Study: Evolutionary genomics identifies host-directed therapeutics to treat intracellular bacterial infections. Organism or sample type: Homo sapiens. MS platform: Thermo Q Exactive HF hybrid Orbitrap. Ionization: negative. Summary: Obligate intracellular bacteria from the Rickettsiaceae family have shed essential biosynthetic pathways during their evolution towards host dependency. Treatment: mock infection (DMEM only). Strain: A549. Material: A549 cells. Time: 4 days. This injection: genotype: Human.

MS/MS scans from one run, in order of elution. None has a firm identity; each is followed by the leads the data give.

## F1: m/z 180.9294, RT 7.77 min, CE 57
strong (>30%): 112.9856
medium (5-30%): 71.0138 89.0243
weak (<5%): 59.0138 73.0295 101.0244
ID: Not annotated. The spectrum may be mixed.

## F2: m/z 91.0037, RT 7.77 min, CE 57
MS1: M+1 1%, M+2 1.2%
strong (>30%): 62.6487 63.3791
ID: Tentative composition C2H3O4-. A better scan would help confirm this. Some main peaks are unassigned, so the spectrum may be mixed.

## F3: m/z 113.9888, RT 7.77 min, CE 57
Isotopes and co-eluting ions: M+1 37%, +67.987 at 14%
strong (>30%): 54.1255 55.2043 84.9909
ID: The ion is C2F3O2-. The selected precursor is its M+1 isotope peak.

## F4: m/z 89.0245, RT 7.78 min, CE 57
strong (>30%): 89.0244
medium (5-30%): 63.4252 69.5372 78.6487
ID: The ion is C3H5O3-. A better scan would help confirm this.

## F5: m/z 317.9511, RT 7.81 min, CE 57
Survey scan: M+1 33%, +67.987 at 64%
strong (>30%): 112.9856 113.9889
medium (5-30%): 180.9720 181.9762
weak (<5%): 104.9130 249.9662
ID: Likely inorganic or metal-containing ion.

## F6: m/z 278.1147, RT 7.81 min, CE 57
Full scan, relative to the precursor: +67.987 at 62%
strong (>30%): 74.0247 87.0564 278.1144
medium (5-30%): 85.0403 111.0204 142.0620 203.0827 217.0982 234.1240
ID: Likely Phe-Gly-Gly, NC(Cc1ccccc1)C(=O)NCC(=O)NCC(=O)O or a close isomer (C13H17N3O4, [M-H]-). Class: Polypeptides.
Ranked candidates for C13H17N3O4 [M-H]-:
Phe-Gly-Gly, NC(Cc1ccccc1)C(=O)NCC(=O)NCC(=O)O 0.71
other 0.29
Fragment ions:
m/z 278.1144 C13H16N3O4- precursor
m/z 234.1240 C12H16N3O2- (loss of CO2)
m/z 217.0982 C12H13N2O2- (loss of CH3NO2)
m/z 203.0827 C11H11N2O2- (loss of C2H5NO2)
m/z 142.0620 C5H8N3O2-
m/z 111.0204 C4H3N2O2-
m/z 87.0564 C3H7N2O-
m/z 85.0403 C3H5N2O-
m/z 74.0247 C2H4NO2-

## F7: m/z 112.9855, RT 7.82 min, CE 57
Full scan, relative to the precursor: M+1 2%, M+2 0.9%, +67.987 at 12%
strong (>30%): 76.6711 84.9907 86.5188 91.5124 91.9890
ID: The ion is C2F3O2-. A better scan would help confirm this. Some main peaks are unassigned, so the spectrum may be mixed.

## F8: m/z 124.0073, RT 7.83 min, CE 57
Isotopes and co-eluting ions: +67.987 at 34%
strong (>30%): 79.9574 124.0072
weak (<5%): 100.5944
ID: [M-H]- of C2H7NO3S, probably Taurine, NCCS(=O)(=O)O. A better scan would help confirm this.
Ranked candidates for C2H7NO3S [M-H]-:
Taurine, NCCS(=O)(=O)O 0.86
dimethylsulfamic acid, CN(C)S(=O)(=O)O 0.03
other 0.11

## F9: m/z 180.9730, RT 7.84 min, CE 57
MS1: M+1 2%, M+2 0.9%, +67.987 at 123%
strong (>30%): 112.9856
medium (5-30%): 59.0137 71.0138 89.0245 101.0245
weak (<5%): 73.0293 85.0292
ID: Reads as salt cluster ion (C3H3O6Na2-). A better scan would help confirm this.

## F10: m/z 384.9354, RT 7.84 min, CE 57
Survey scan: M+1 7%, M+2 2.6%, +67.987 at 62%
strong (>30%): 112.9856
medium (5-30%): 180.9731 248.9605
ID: Reads as salt cluster ion (C6O6F9Na2-).

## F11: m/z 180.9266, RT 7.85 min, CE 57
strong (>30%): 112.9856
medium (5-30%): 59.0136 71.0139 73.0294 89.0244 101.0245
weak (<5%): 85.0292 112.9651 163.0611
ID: Unassigned. The spectrum may be mixed.

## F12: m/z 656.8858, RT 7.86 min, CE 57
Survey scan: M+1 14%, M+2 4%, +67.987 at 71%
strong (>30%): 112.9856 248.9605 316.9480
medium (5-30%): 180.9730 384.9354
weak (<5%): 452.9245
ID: Likely inorganic or metal-containing ion.

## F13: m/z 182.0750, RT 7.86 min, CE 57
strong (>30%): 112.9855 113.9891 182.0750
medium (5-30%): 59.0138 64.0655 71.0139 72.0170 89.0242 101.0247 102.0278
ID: Tentative composition C6H13O6-. The selected precursor is its M+1 isotope peak. The spectrum may be mixed.

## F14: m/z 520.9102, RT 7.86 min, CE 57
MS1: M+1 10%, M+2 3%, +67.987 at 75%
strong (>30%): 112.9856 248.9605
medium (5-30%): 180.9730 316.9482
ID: Likely inorganic or metal-containing ion.

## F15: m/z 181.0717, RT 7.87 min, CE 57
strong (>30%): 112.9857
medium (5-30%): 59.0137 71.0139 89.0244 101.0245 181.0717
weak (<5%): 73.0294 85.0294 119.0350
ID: Likely Mannitol, OCC(O)C(O)C(O)C(O)CO or a close isomer (C6H14O6, [M-H]-). Some main peaks are unassigned, so the spectrum may be mixed. The spectrum may be mixed.
